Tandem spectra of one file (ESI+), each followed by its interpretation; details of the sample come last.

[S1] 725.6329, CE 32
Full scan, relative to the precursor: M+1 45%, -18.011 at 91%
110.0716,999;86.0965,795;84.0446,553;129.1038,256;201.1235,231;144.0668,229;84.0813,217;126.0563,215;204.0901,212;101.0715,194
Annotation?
Fragments with one fitting formula: 110.0716 C5H8N3+, 101.0715 C4H9N2O+, 86.0965 C5H12N+, 84.0813 C5H10N+, 84.0446 C4H6NO+. Formula: undetermined. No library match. tR 367 s.

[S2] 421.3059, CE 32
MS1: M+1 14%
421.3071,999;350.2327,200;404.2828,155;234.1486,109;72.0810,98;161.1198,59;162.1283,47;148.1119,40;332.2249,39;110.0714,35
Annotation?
Ion formula probably C24H41N2O4+. Estimated probability 0.82. tR 362 s.
Peaks: 72.0810: C4H10N+; 148.1119: C10H14N+; 161.1198: C11H15N+•; 162.1283: C11H16N+; 234.1486: C14H20NO2+; 350.2327: C20H32NO4+; 421.3071: precursor

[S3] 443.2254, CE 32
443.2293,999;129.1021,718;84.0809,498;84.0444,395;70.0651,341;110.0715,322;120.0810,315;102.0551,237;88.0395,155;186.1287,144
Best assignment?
Fragments with one fitting formula: 129.1021 C6H13N2O+, 120.0810 C8H10N+, 110.0715 C5H8N3+, 102.0551 C4H8NO2+, 88.0395 C3H6NO2+, 84.0809 C5H10N+, 84.0444 C4H6NO+, 70.0651 C4H8N+. Ranked ion formulas (unconfirmed): C18H31N6O7+ (73% of fragment height). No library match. The spectrum may be mixed. tR 355 s.

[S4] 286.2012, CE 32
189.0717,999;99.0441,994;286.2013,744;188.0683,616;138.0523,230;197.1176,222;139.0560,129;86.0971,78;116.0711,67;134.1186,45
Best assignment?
Ion formula probably C15H28NO4+. This scan alone may not settle the call. The spectrum may be mixed. tR 364 s.

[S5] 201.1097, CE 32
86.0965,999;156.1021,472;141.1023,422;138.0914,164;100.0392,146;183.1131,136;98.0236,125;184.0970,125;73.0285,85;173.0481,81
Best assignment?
Fragments with one fitting formula: 156.1021 C8H14NO2+, 141.1023 C7H13N2O+. Formula: undetermined. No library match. The spectrum may be mixed. tR 365 s.

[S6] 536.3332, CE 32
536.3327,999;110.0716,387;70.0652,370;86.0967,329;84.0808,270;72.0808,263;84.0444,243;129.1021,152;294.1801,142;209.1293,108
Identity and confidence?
Fragments with one fitting formula: 129.1021 C6H13N2O+, 110.0716 C5H8N3+, 86.0967 C5H12N+, 84.0808 C5H10N+, 84.0444 C4H6NO+, 72.0808 C4H10N+, 70.0652 C4H8N+. Ranked ion formulas (unconfirmed): C28H46N3O7+ (88% of fragment height). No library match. The spectrum may be mixed. tR 364 s.

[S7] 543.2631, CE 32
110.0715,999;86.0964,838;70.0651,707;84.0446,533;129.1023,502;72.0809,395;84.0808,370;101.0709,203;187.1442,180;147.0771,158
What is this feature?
Fragments with one fitting formula: 147.0771 C5H11N2O3+, 129.1023 C6H13N2O+, 110.0715 C5H8N3+, 101.0709 C4H9N2O+, 86.0964 C5H12N+, 84.0808 C5H10N+, 84.0446 C4H6NO+, 72.0809 C4H10N+, 70.0651 C4H8N+. Formula: undetermined. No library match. The spectrum may be mixed. tR 368 s.

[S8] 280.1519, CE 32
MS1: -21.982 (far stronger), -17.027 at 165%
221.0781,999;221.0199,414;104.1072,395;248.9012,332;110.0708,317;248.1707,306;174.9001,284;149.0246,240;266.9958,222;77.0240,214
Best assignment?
A weak lead: CAR 6:1, C13H23NO4, [M+Na]+. Another ion of the same compound would help confirm this. Estimated probability 0.60. tR 354 s.
Peaks: 77.0240: C2H5O3+; 104.1072: C5H14NO+; 221.0781: C10H14NaO4+

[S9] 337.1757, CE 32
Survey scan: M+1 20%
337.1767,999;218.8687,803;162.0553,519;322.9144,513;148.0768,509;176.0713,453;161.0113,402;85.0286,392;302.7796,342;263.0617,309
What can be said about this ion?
The ion is C17H25N2O5+. This scan alone may not settle the call. tR 361 s.

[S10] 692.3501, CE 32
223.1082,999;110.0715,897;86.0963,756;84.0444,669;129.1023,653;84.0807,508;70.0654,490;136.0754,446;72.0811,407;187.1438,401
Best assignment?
Fragments with one fitting formula: 136.0754 C8H10NO+, 129.1023 C6H13N2O+, 110.0715 C5H8N3+, 86.0963 C5H12N+, 84.0807 C5H10N+, 84.0444 C4H6NO+, 72.0811 C4H10N+, 70.0654 C4H8N+. Formula: undetermined. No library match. The spectrum may be mixed. tR 367 s.

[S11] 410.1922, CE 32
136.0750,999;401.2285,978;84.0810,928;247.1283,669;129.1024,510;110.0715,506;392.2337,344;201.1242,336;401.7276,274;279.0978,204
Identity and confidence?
Likely formula C19H27N3O7 ([M+H]+, ion C19H28N3O7+). This scan alone may not settle the call. Estimated probability 0.93. The spectrum may be mixed. tR 367 s.
Peaks: 84.0810: C5H10N+; 110.0715: C5H8N3+; 129.1024: C6H13N2O+; 136.0750: C8H10NO+; 201.1242: C9H17N2O3+; 247.1283: C10H19N2O5+; 279.0978: C13H15N2O5+

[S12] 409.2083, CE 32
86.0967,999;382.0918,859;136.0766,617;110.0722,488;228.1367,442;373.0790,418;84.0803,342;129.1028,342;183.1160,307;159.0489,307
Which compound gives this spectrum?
[M+H]+ of C19H28N4O6; a weak lead is Ile-Asn-Tyr, CCC(C)C(N)C(=O)NC(CC(N)=O)C(=O)NC(Cc1ccc(O)cc1)C(=O)O or something close to it. This scan alone may not settle the call. Estimated probability 0.52. The spectrum may be mixed. tR 355 s.
Ranked candidates for C19H28N4O6 [M+H]+: Ile-Asn-Tyr, CCC(C)C(N)C(=O)NC(CC(N)=O)C(=O)NC(Cc1ccc(O)cc1)C(=O)O (0.15); Leu-Asn-Tyr, CC(C)CC(N)C(=O)NC(CC(N)=O)C(=O)NC(Cc1ccc(O)cc1)C(=O)O (0.12); none of these (0.73)
Peaks: 84.0803: C5H10N+; 86.0967: C5H12N+; 110.0722: C5H8N3+; 129.1028: C6H13N2O+; 136.0766: C8H10NO+; 183.1160: C14H15+

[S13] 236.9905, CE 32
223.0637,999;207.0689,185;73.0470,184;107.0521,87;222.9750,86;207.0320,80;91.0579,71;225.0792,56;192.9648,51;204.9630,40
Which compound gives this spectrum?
Likely siloxane background ion. Estimated probability 0.95. The spectrum may be mixed. tR 355 s.

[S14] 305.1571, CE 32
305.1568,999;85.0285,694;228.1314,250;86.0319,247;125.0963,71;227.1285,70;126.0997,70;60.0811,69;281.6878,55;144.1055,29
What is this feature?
[M+Na]+ of C12H26O7, probably Hexaethylene glycol, OCCOCCOCCOCCOCCOCCO. Likely class: Organooxygen compounds. Another ion of the same compound would help confirm this. Estimated probability 0.82. The spectrum may be mixed. tR 352 s.
Peaks: 85.0285: C4H5O2+; 125.0963: C8H13O+; 227.1285: C12H19O4+; 305.1568: precursor

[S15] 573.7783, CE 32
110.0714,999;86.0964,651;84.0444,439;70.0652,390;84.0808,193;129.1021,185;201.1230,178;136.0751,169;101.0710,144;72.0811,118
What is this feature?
Fragments with one fitting formula: 129.1021 C6H13N2O+, 110.0714 C5H8N3+, 101.0710 C4H9N2O+, 86.0964 C5H12N+, 84.0808 C5H10N+, 84.0444 C4H6NO+, 72.0811 C4H10N+, 70.0652 C4H8N+. Formula: undetermined. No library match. The spectrum may be mixed. tR 364 s.

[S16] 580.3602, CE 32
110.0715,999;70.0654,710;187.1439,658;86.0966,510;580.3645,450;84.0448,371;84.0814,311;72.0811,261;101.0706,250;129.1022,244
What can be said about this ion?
Ion formula probably C28H55NO9P+. This spectrum alone may not be enough to confirm it. Estimated probability 0.69. The spectrum may be mixed. tR 367 s.
Peaks: 70.0654: C4H8N+; 72.0811: C4H10N+; 84.0448: C4H6NO+; 84.0814: C5H10N+; 86.0966: C5H12N+; 580.3645: precursor

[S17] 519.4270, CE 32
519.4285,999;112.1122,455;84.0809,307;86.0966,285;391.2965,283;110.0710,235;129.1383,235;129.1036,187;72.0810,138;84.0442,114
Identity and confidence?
Fragments with one fitting formula: 129.1383 C7H17N2+, 112.1122 C7H14N+, 110.0710 C5H8N3+, 86.0966 C5H12N+, 84.0809 C5H10N+, 84.0442 C4H6NO+, 72.0810 C4H10N+. Ranked ion formulas (unconfirmed): C30H55N4O3+ (76% of fragment height). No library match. The spectrum may be mixed. tR 352 s.

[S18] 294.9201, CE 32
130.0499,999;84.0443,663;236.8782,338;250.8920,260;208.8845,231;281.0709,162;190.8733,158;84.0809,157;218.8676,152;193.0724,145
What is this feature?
Likely inorganic or metal-containing ion. Estimated probability 0.80. tR 360 s.

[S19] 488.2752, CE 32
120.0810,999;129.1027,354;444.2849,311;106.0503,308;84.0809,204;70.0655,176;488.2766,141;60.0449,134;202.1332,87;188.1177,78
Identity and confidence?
Precursor loses CO2 to 444.2849. Ranked ion formulas (unconfirmed): C26H38N3O6+ (88% of fragment height). If right, neutral C26H37N3O6, [M+H]+. If C26H38N3O6+: main product ions: 444.2849 C25H38N3O4+, 202.1332 C12H16N3+, 188.1177 C11H14N3+, 129.1027 C6H13N2O+, 120.0810 C8H10N+, 106.0503 C3H8NO3+, 84.0809 C5H10N+, 70.0655 C4H8N+, 60.0449 C2H6NO+. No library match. The spectrum may be mixed. tR 358 s.

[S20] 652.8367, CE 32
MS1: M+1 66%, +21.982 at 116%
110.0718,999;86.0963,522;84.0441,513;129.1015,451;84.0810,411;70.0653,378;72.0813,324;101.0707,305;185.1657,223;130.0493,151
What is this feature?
Fragments with one fitting formula: 110.0718 C5H8N3+, 101.0707 C4H9N2O+, 86.0963 C5H12N+, 84.0810 C5H10N+, 84.0441 C4H6NO+, 72.0813 C4H10N+, 70.0653 C4H8N+. Formula: undetermined. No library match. tR 367 s.

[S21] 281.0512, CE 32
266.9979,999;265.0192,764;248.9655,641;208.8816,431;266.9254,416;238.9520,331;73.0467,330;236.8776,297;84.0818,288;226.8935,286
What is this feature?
Likely inorganic or metal-containing ion. This scan alone may not settle the call. Estimated probability 0.78. tR 363 s.

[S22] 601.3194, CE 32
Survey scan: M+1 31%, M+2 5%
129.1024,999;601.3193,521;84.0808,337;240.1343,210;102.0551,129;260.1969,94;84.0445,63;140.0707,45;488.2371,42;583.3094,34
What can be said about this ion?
Likely formula C26H44N6O10 ([M+H]+, ion C26H45N6O10+). Likely class: Polypeptides. Estimated probability 0.81. tR 356 s.
Peaks: 84.0445: C4H6NO+; 84.0808: C5H10N+; 102.0551: C4H8NO2+; 129.1024: C6H13N2O+; 140.0707: C7H10NO2+; 240.1343: C11H18N3O3+; 260.1969: C12H26N3O3+; 601.3193: precursor

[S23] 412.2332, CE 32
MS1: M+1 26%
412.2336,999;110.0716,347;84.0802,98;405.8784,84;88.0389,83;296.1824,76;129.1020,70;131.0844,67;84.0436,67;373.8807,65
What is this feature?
Ion formula probably C21H34NO7+. This scan alone may not settle the call. tR 358 s.

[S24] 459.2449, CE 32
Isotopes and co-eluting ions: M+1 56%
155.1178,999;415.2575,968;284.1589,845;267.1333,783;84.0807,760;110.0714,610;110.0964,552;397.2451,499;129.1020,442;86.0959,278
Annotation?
Fragments with one fitting formula: 155.1178 C8H15N2O+, 129.1020 C6H13N2O+, 110.0964 C7H12N+, 110.0714 C5H8N3+, 84.0807 C5H10N+. Formula: undetermined. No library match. tR 363 s.

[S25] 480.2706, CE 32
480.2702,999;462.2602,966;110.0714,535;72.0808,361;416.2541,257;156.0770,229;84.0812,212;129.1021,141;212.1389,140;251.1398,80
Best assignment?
Precursor loses H2O to 462.2602. Ranked ion formulas (unconfirmed): C24H38N3O7+ (96% of fragment height). If right, neutral C24H37N3O7, [M+H]+. If C24H38N3O7+: main product ions: 462.2602 C24H36N3O6+, 416.2541 C23H34N3O4+, 251.1398 C13H19N2O3+, 212.1389 C10H18N3O2+, 156.0770 C6H10N3O2+, 129.1021 C6H13N2O+, 110.0714 C5H8N3+, 84.0812 C5H10N+, 72.0808 C4H10N+. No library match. The spectrum may be mixed. tR 357 s.

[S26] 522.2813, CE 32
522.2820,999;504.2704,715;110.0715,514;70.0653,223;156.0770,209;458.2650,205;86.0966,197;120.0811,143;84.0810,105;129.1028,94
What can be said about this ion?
Likely formula C26H39N3O8 ([M+H]+, ion C26H40N3O8+). Estimated probability 0.77. The spectrum may be mixed. tR 358 s.
Peaks: 70.0653: C4H8N+; 84.0810: C5H10N+; 86.0966: C5H12N+; 110.0715: C5H8N3+; 120.0811: C8H10N+; 129.1028: C6H13N2O+; 156.0770: C6H10N3O2+; 458.2650: C25H36N3O5+; 504.2704: C26H38N3O7+; 522.2820: precursor

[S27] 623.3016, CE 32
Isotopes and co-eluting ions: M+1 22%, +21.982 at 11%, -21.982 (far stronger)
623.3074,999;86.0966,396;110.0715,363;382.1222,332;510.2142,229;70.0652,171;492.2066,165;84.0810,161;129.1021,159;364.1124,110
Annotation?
Fragments with one fitting formula: 129.1021 C6H13N2O+, 110.0715 C5H8N3+, 86.0966 C5H12N+, 84.0810 C5H10N+, 70.0652 C4H8N+. Formula: undetermined. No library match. tR 358 s.

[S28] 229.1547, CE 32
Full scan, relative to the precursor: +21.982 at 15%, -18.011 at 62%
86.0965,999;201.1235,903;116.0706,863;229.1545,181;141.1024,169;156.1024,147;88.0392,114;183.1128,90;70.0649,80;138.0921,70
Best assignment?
[M+H]+ of C11H20N2O3; a weak lead is H-Ile-Pro-OH, CCC(C)C(N)C(=O)N1CCCC1C(=O)O or something close to it. Likely class: Carboxylic acids and derivatives. Estimated probability 0.58. tR 364 s.
Ranked candidates for C11H20N2O3 [M+H]+: Leucylproline, CC(C)CC(N)C(=O)N1CCCC1C(=O)O (0.19); H-Ile-Pro-OH, CCC(C)C(N)C(=O)N1CCCC1C(=O)O (0.17); none of these (0.64)
Peaks: 70.0649: C4H8N+; 86.0965: C5H12N+; 88.0392: C3H6NO2+; 116.0706: C5H10NO2+; 138.0921: C8H12NO+; 141.1024: C7H13N2O+; 156.1024: C8H14NO2+; 183.1128: C9H15N2O2+; 201.1235: C9H17N2O3+; 229.1545: precursor

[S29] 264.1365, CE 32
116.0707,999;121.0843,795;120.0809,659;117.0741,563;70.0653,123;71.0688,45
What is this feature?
Fragments with one fitting formula: 120.0809 C8H10N+, 116.0707 C5H10NO2+, 70.0653 C4H8N+. Formula: undetermined. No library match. The spectrum may be mixed. tR 366 s.

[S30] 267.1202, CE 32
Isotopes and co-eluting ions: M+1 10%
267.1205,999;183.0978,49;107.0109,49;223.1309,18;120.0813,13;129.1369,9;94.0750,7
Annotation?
Precursor loses CO2 to 223.1309. Fragments with one fitting formula: 120.0813 C8H10N+. Formula: undetermined. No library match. tR 352 s.

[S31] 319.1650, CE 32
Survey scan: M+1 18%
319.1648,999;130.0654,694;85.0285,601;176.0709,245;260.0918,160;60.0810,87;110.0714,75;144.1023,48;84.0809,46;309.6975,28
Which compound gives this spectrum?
[M+H]+ of C17H22N2O4; best candidate, uncertain: C[N+](C)(C)CC(CC(=O)[O-])OC(=O)Cc1c[nH]c2ccccc12. Estimated probability 0.64. tR 366 s.
Ranked candidates for C17H22N2O4 [M+H]+: C[N+](C)(C)CC(CC(=O)[O-])OC(=O)Cc1c[nH]c2ccccc12 (0.64); none of these (0.36)
Peaks: 60.0810: C3H10N+; 84.0809: C5H10N+; 85.0285: C4H5O2+; 130.0654: C9H8N+; 144.1023: C7H14NO2+; 176.0709: C10H10NO2+; 260.0918: C14H14NO4+; 319.1648: precursor

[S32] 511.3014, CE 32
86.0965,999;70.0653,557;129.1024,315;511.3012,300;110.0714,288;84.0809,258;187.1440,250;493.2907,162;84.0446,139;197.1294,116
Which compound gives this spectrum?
Fragments with one fitting formula: 129.1024 C6H13N2O+, 110.0714 C5H8N3+, 86.0965 C5H12N+, 84.0809 C5H10N+, 84.0446 C4H6NO+, 70.0653 C4H8N+. Formula: undetermined. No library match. The spectrum may be mixed. tR 362 s.

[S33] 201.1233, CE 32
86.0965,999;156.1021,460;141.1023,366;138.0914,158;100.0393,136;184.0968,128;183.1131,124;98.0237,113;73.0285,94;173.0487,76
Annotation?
Precursor loses CH3NO to 156.1021, C2H4O2 to 141.1023. Ranked ion formulas (unconfirmed): C9H17N2O3+ (88% of fragment height). If right, neutral C9H16N2O3, [M+H]+. If C9H17N2O3+: fragments: 184.0968 C9H14NO3+, 183.1131 C9H15N2O2+, 156.1021 C8H14NO2+, 141.1023 C7H13N2O+, 138.0914 C8H12NO+, 100.0393 C4H6NO2+, 98.0237 C4H4NO2+, 86.0965 C5H12N+, 73.0285 C3H5O2+. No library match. The spectrum may be mixed. tR 365 s.

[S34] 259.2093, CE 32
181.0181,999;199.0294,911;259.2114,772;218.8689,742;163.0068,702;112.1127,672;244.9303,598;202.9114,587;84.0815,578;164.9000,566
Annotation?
Formula: undetermined. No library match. tR 368 s.

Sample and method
Source: Homo sapiens
Acquired on: Thermo Q Exactive HF-X Orbitrap
Clinical group: normal semen quality
Birth outcome: Not-live birth
Material: seminal plasma
This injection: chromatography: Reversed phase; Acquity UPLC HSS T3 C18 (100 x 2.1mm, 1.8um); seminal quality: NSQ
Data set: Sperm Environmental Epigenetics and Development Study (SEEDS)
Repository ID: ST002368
